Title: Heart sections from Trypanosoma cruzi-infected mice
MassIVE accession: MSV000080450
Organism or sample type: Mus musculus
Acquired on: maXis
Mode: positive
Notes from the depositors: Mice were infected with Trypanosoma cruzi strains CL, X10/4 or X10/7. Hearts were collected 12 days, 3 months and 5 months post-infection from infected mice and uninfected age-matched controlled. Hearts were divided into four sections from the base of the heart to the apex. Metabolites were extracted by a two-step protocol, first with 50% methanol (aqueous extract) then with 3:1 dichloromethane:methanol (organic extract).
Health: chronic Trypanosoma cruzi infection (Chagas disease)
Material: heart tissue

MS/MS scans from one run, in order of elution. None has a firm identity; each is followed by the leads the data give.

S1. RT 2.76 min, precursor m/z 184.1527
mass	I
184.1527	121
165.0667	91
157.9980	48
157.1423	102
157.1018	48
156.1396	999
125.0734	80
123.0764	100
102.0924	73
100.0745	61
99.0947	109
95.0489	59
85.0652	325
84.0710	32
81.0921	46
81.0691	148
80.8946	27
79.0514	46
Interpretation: Reads as inorganic or metal-containing ion. This scan alone may not settle the call.

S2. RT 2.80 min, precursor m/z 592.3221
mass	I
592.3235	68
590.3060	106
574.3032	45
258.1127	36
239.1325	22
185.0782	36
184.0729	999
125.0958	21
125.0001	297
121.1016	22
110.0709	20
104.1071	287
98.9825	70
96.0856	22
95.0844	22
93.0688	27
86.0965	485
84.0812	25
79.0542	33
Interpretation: [M+H]+ of C28H50NO10P; a weak lead is 2-(prostaglandin H2)-glycero-3-phosphocholine, CCCCCC(O)C=CC1C2CC(OO2)C1CC=CCCCC(=O)OC(CO)COP(=O)([O-])OCC[N+](C)(C)C or something close to it. Class: Fatty Acyls.
Possible structures for C28H50NO10P [M+H]+ (probability): 2-(prostaglandin H2)-glycero-3-phosphocholine, CCCCCC(O)C=CC1C2CC(OO2)C1CC=CCCCC(=O)OC(CO)COP(=O)([O-])OCC[N+](C)(C)C, p=0.16 | 2-(prostaglandin E2)-glycero-3-phosphocholine, CCCCCC(O)C=CC1C(O)CC(=O)C1CC=CCCCC(=O)OC(CO)COP(=O)([O-])OCC[N+](C)(C)C, p=0.12 | other, p=0.72

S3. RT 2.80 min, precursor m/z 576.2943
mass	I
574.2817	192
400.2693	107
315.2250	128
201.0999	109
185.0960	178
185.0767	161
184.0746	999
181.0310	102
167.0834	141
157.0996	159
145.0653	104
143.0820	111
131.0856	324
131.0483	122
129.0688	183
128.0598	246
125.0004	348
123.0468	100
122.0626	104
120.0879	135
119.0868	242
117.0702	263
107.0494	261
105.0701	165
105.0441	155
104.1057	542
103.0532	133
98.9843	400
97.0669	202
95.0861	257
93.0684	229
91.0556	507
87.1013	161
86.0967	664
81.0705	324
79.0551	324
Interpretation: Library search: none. Formula: undetermined. Small ions: 131.0856 C10H11+, 117.0702 C9H9+, 86.0967 C5H12N+, 81.0705 C6H9+, 79.0551 C6H7+.

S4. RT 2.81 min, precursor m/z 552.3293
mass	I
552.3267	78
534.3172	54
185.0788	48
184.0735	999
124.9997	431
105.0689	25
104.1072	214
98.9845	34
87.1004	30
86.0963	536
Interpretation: Tentatively the lipid PC 18:1;O (C26H50NO9P, [M+H]+).

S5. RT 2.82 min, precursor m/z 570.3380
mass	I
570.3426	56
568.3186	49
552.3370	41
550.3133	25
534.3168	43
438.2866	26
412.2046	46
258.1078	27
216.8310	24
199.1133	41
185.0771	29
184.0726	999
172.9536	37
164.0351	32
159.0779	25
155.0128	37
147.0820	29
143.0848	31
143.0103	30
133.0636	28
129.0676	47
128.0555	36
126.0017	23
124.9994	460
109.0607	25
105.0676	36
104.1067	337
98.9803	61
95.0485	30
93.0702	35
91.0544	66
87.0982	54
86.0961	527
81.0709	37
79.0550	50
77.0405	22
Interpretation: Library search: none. Formula: undetermined. Small ions: 104.1067 C5H14NO+, 91.0544 C7H7+, 86.0961 C5H12N+, 79.0550 C6H7+. Commonly read as 104.1067 (choline), though other structures fit.

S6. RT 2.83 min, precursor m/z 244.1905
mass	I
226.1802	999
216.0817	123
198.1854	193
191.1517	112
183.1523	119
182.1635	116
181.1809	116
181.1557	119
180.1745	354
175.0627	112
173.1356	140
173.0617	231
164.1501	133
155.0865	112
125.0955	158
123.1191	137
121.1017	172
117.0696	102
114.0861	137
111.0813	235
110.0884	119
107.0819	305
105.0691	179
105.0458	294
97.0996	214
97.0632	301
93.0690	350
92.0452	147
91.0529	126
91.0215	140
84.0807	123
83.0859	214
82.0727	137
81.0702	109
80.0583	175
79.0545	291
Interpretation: Ion C13H26NO3+, likely [M+H]+ of C13H25NO3; structure open.

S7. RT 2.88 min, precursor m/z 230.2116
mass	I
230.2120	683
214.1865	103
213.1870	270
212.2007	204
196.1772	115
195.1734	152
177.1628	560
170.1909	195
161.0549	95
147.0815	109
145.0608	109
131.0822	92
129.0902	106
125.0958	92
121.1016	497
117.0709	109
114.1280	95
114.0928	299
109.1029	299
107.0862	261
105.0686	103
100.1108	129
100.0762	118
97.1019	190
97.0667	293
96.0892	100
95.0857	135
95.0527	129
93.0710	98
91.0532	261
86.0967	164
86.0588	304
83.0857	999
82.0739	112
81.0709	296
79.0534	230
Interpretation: Peaks explained: 177.1628 C13H21+, 83.0857 C6H11+. Ion C13H28NO2+, likely [M+H]+ of C13H27NO2; structure open.

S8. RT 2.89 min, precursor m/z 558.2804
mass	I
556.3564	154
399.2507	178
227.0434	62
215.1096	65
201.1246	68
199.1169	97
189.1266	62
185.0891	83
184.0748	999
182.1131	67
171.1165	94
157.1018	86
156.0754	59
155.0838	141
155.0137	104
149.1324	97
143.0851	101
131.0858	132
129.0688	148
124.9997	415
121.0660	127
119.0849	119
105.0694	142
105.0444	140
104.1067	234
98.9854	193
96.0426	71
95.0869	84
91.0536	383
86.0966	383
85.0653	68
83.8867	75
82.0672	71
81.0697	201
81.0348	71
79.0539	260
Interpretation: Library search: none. Formula: undetermined. Small ions: 105.0694 C8H9+, 104.1067 C5H14NO+, 86.0966 C5H12N+, 81.0697 C6H9+, 79.0539 C6H7+. Commonly read as 104.1067 (choline), though other structures fit.

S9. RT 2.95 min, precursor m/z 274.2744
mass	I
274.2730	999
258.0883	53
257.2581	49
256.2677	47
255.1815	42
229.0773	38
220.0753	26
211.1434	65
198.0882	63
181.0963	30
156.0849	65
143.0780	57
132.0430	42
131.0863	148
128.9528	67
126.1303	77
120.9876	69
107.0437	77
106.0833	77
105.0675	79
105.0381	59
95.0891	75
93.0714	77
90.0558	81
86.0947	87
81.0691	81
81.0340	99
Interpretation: Ion formula probably C16H36NO2+.

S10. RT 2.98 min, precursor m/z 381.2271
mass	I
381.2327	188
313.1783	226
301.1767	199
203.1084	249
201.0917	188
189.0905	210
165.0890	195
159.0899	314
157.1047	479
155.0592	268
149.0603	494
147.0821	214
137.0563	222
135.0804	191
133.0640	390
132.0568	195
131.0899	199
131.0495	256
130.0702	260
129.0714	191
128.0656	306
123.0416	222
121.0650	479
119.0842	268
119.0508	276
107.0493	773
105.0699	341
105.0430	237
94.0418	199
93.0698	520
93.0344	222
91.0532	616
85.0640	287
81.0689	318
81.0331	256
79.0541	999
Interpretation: Ion C21H33O6+, likely [M+H]+ of C21H32O6; structure open.

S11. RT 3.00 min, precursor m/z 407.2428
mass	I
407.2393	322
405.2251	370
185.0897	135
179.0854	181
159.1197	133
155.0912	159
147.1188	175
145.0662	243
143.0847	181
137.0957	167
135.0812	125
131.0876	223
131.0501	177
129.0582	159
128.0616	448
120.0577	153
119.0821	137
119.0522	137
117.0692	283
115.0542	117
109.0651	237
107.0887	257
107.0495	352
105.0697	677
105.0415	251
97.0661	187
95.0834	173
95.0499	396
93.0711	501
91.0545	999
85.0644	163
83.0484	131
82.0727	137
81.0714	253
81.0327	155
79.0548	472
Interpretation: Fragment formulas: 105.0697 C8H9+, 91.0545 C7H7+, 79.0548 C6H7+. Ion formula probably C23H35O6+.
Possible structures for C23H34O6 [M+H]+ (probability): COCOC1(C(=O)C(O)O)CCC2C3CCC4=CC(=O)CCC4(C)C3CCC21C, p=0.07 | CC12CCC(=O)C=C1CCC1C2CCC2(C)C(C(=O)COCOC(O)O)CCC12, p=0.03 | other, p=0.90

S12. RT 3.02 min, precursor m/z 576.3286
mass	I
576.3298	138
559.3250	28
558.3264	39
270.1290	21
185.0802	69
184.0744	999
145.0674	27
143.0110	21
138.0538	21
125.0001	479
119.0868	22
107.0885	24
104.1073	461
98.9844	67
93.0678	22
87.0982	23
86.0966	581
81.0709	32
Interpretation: Ion C28H51NO9P+, likely [M+H]+ of C28H50NO9P; structure open.

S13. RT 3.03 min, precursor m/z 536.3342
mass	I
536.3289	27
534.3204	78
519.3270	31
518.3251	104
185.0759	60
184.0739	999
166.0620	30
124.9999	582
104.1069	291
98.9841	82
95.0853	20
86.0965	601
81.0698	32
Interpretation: Ion C26H51NO8P+, likely [M+H]+ of C26H50NO8P; structure open. Class: Glycerophospholipids.

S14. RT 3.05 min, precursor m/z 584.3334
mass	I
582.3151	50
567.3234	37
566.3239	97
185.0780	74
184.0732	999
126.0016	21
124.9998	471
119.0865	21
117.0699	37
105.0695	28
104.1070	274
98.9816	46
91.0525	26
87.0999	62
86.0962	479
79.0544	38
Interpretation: Peaks explained: 184.0732 C5H15NO4P+, 124.9998 C2H6O4P+, 104.1070 C5H14NO+, 86.0962 C5H12N+. Tentatively the lipid LPC 22:6;O (C30H50NO8P, [M+H]+).

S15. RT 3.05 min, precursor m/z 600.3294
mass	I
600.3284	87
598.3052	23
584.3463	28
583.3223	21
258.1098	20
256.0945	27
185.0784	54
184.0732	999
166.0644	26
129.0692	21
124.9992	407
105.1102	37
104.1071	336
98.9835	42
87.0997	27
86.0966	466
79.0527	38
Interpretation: Ion C30H51NO9P+, likely [M+H]+ of C30H50NO9P; structure open. Class: Glycerophospholipids.
